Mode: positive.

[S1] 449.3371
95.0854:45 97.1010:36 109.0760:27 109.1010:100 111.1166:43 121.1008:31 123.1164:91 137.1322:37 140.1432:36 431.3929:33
By mass alone: 140.1432 C9H18N+, 137.1322 C10H17+, 123.1164 C9H15+, 121.1008 C9H13+, 111.1166 C8H15+, 109.1010 C8H13+, 109.0760 C6H9N2+, 97.1010 C7H13+, 95.0854 C7H11+. Ranked ion formulas (unconfirmed): C26H45N2O4+ (score 0.46, explains 91%). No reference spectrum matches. Retention 2500 s.

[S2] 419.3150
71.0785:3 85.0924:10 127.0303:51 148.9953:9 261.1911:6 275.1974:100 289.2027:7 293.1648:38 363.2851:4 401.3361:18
Composition C26H43O4+; not identified further. This scan alone may not settle the call. Some main peaks are unassigned, so the spectrum may be mixed. Retention 2549 s.

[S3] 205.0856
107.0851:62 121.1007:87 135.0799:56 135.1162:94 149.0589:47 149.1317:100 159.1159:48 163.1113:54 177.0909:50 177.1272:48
Composition C12H13O3+; not identified further. Retention 2510 s.

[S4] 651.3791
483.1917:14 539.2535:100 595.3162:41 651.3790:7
Losses from the precursor: C4H8 to 595.3162. Ranked ion formulas (unconfirmed): C39H56O6P+ (score 0.25, explains 100%). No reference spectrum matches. Retention 2540 s.

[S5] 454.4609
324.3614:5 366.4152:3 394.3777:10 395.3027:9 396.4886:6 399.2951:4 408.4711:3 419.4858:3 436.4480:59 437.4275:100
Ion formula probably C29H60NO2+. Retention 2544 s.

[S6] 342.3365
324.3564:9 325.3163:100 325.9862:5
Ion formula probably C21H44NO2+. Some main peaks are unassigned, so the spectrum may be mixed. Retention 2577 s.

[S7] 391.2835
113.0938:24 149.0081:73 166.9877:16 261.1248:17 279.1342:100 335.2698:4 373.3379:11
Ion formula probably C24H39O4+. This scan alone may not settle the call. Some main peaks are unassigned, so the spectrum may be mixed. Retention 2531 s.

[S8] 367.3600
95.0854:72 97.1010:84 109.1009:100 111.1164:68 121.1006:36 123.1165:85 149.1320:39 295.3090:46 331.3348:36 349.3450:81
By mass alone: 149.1320 C11H17+, 123.1165 C9H15+, 121.1006 C9H13+, 111.1164 C8H15+, 109.1009 C8H13+, 97.1010 C7H13+, 95.0854 C7H11+. No formula scored well. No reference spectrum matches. Retention 2524 s.

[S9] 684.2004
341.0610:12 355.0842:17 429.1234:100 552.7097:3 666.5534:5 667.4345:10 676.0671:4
Likely siloxane background ion. This scan alone may not settle the call. Confidence 0.93. Retention 2528 s.

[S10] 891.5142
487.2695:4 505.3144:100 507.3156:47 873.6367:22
C50H77NaO10P+; most likely C50H77O10P as [M+Na]+. No structure assigned. Class: Glycerophospholipids. This scan alone may not settle the call. Confidence 0.74. Retention 2563 s.

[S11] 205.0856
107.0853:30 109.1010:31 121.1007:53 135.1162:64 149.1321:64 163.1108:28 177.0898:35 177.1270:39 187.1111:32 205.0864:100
Composition C12H13O3+; not identified further. Retention 2574 s.

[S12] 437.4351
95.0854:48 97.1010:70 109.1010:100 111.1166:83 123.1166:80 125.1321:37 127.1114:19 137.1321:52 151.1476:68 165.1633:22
C29H57O2+; most likely C29H56O2 as [M+H]+. No structure assigned. Confidence 0.86. Retention 2555 s.
Annotated peaks: 95.0854 C7H11+; 97.1010 C7H13+; 109.1010 C8H13+; 111.1166 C8H15+; 123.1166 C9H15+; 125.1321 C9H17+; 127.1114 C8H15O+; 137.1321 C10H17+; 151.1476 C11H19+; 165.1633 C12H21+

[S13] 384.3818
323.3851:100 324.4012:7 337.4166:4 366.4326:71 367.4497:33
Ion formula probably C24H50NO2+. Some main peaks are unassigned, so the spectrum may be mixed. Retention 2505 s.

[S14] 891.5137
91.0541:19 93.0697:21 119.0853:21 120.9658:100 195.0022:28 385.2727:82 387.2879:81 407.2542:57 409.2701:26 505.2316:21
Ion formula probably C50H77NaO10P+. Class: Glycerophospholipids. Confidence 0.80. Retention 2494 s.
Annotated peaks: 91.0541 C7H7+; 93.0697 C7H9+; 119.0853 C9H11+; 195.0022 C3H9NaO6P+

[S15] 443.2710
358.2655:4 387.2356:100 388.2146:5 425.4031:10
Ranked ion formulas (unconfirmed): C26H39N2O2S+ (score 0.11, explains 66%). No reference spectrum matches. Retention 2570 s.

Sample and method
Source: Homo sapiens
Instrument: LTQ Orbitrap Velos
Preparation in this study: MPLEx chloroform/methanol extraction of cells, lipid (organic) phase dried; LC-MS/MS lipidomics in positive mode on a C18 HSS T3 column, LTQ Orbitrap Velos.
Time: 12 h
Treatment: mock infection (control)
Method: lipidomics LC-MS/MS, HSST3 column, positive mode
Material: primary lung fibroblasts
Title: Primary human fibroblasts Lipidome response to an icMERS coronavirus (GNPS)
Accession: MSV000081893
